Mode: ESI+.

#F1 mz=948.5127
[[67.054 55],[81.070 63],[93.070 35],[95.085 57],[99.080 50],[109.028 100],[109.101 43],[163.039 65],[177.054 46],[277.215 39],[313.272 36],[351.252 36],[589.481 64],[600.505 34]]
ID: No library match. No confident formula. Small ions: 109.101 C8H13+, 109.028 C6H5O2+, 99.080 C6H11O+, 95.085 C7H11+, 93.070 C7H9+, 81.070 C6H9+, 67.054 C5H7+. Elutes at 9.0 min.

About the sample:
Organism or sample type: Alternaria
MS platform: Q Exactive
Time: 3 weeks
Method: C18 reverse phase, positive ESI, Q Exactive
Material: fungal culture extract
Extract: ethyl acetate
Title: Chemical and Genetic Fungal Diversity
